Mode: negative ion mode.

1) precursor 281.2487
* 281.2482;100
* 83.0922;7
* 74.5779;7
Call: Ion formula C18H33O2-; adduct and structure open. This scan alone may not settle the call. RT = 12.8 min Collision energy 77.

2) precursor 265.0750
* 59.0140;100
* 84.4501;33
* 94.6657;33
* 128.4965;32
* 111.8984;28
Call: Ion formula C10H17O6S-; adduct and structure open. This scan alone may not settle the call. Much of the strong signal is not assigned to this ion. RT = 12.9 min Collision energy 77.

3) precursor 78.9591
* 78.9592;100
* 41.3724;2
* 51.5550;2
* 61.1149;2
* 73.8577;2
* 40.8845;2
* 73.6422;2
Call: Best ion formula, uncertain: CClO2-. This scan alone may not settle the call. RT = 12.8 min Collision energy 77.

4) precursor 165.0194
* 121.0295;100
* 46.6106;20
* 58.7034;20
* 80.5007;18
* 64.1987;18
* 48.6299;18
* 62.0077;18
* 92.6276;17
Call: Ion formula C8H5O4-; adduct and structure open. This scan alone may not settle the call. Much of the strong signal is not assigned to this ion. RT = 12.8 min Collision energy 77.

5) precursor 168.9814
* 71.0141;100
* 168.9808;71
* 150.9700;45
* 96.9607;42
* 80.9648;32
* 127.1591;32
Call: [M-H]- of C3H6O6S, probably 3-sulfolactic acid, O=C(O)C(O)CS(=O)(=O)O. RT = 12.7 min Collision energy 77.
Peak assignments: 168.9808 = C3H5O6S- (precursor); 150.9700 = C3H3O5S- (H2O lost); 96.9607 = HO4S- (C3H4O2 lost); 80.9648 = HO3S- (C3H4O3 lost); 71.0141 = C3H3O2- (H2O4S lost)
Chance of each structure for C3H6O6S [M-H]-: 3-sulfolactic acid, O=C(O)C(O)CS(=O)(=O)O 74%; none of these 26%

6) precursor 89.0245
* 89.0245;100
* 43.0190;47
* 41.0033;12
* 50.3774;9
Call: Ion formula C3H5O3-; adduct and structure open. Possibly formed in the source. RT = 12.9 min Collision energy 77.
Peak assignments: 89.0245 = C3H5O3- (precursor); 43.0190 = C2H3O- (CH2O2 lost); 41.0033 = C2HO- (CH4O2 lost)

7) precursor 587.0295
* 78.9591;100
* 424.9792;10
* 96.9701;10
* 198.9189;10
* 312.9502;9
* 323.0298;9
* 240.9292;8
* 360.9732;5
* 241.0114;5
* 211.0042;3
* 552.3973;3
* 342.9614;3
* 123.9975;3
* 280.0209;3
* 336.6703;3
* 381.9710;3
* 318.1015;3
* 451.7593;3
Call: Likely Uridine diphosphate glucose, O=c1nc(O)ccn1C1OC(COP(=O)(O)OP(=O)(O)OC2OC(CO)C(O)C(O)C2O)C(O)C1O or a close isomer (C15H24N2O17P2, [M+Na-2H]-). Likely class: Pyrimidine nucleotides. Another ion of the same compound would help confirm this. RT = 12.7 min Collision energy 77.
Peak assignments: 424.9792 = C11H11N2O12P2-; 240.9292 = C2H4NaO8P2-; 96.9701 = H2O4P-; 78.9591 = O3P-

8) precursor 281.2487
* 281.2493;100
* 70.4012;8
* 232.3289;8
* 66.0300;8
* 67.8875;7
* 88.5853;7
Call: Ion formula C18H33O2-; adduct and structure open. This scan alone may not settle the call. RT = 12.9 min Collision energy 77.

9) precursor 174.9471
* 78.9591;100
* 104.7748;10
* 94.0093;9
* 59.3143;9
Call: Best ion formula, uncertain: CH4O6PS-. This scan alone may not settle the call. RT = 12.8 min Collision energy 77.
Peak assignments: 78.9591 = O3P- (CH4O3S lost)

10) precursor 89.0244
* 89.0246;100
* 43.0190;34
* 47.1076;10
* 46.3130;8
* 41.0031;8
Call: Ion formula C3H5O3-; adduct and structure open. RT = 12.7 min Collision energy 77.
Peak assignments: 89.0246 = C3H5O3- (precursor); 43.0190 = C2H3O- (CH2O2 lost); 41.0031 = C2HO- (CH4O2 lost)

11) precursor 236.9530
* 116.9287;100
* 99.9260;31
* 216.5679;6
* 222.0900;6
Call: Likely inorganic or metal-containing ion. This scan alone may not settle the call. RT = 12.8 min Collision energy 77.

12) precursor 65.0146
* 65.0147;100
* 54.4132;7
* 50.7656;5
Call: Ion formula C3HN2-; adduct and structure open. This scan alone may not settle the call. RT = 12.8 min Collision energy 77.

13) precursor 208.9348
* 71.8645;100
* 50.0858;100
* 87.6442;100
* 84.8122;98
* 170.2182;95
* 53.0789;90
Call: Best ion formula, uncertain: C2H6ClO5S2-. Another ion of the same compound would help confirm this. Much of the strong signal is not assigned to this ion. RT = 12.9 min Collision energy 77.

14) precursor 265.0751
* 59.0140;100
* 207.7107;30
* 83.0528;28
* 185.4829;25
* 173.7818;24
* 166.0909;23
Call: Best ion formula, uncertain: C10H17O6S-. Much of the strong signal is not assigned to this ion. RT = 12.8 min Collision energy 77.

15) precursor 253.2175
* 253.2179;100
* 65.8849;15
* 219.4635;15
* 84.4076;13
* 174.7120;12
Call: Ion formula C16H29O2-; adduct and structure open. This scan alone may not settle the call. RT = 12.9 min Collision energy 77.

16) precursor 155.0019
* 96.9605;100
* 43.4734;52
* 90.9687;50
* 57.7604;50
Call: C3H7O5S-; most likely C3H8O5S as [M-H]-. No structure assigned. RT = 12.8 min Collision energy 77.

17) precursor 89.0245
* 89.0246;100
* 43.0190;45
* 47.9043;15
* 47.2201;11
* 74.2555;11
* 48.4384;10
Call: Ion formula C3H5O3-; adduct and structure open. This scan alone may not settle the call. RT = 12.8 min Collision energy 77.

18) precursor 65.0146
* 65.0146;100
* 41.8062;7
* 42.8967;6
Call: Best ion formula, uncertain: C3HN2-. This scan alone may not settle the call. RT = 12.9 min Collision energy 77.

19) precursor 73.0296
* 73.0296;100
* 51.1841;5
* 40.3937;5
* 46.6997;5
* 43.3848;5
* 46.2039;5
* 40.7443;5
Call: Ion formula C3H5O2-; adduct and structure open. This scan alone may not settle the call. RT = 12.9 min Collision energy 77.

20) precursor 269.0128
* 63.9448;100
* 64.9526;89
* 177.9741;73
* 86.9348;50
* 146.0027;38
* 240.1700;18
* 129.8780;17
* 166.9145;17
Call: Likely inorganic or metal-containing ion. RT = 12.8 min Collision energy 77.

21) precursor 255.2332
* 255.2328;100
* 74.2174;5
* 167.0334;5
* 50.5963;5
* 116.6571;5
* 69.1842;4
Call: Best ion formula, uncertain: C16H31O2-. This scan alone may not settle the call. RT = 12.8 min Collision energy 77.

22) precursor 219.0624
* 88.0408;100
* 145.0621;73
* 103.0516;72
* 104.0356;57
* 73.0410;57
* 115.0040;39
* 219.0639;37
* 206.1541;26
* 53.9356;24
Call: Likely H-ser-asp-oh, NC(CO)C(=O)NC(CC(=O)O)C(=O)O or a close isomer (C7H12N2O6, [M-H]-). Likely class: Carboxylic acids and derivatives. RT = 12.8 min Collision energy 77.
Peak assignments: 219.0639 = C7H11N2O6- (precursor); 145.0621 = C5H9N2O3- (C2H2O3 lost); 115.0040 = C4H3O4-; 104.0356 = C3H6NO3-; 103.0516 = C3H7N2O2-; 88.0408 = C3H6NO2-; 73.0410 = C2H5N2O-
Chance of each structure for C7H12N2O6 [M-H]-: H-ser-asp-oh, NC(CO)C(=O)NC(CC(=O)O)C(=O)O 74%; none of these 26%

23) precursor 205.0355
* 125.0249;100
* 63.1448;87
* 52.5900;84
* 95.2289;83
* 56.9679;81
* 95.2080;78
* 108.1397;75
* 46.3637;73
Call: C7H9O7-; most likely C7H10O7 as [M-H]-. No structure assigned. Much of the strong signal is not assigned to this ion. RT = 12.8 min Collision energy 77.

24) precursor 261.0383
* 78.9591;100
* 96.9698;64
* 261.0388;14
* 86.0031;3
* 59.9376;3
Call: Likely Sorbitol-6-phosphate, O=P(O)(O)OCC(O)C(O)C(O)C(O)CO or a close isomer (C6H15O9P, [M-H]-). RT = 12.9 min Collision energy 77.
Peak assignments: 261.0388 = C6H14O9P- (precursor); 96.9698 = H2O4P-; 78.9591 = O3P-
Chance of each structure for C6H15O9P [M-H]-: Sorbitol-6-phosphate, O=P(O)(O)OCC(O)C(O)C(O)C(O)CO 48%; glucitol 3-phosphate, O=P(O)(O)OC(C(O)CO)C(O)C(O)CO 5%; none of these 47%

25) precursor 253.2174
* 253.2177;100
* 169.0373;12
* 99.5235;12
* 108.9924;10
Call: Best ion formula, uncertain: C16H29O2-. This scan alone may not settle the call. RT = 12.8 min Collision energy 77.

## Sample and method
Source: Escherichia coli
Acquired on: Thermo Orbitrap Exploris 240
Run details: time: 2 h; strain: clinical isolate; treatment: untreated growth control; material: bacterial cell pellet; timepoint: 2h
Data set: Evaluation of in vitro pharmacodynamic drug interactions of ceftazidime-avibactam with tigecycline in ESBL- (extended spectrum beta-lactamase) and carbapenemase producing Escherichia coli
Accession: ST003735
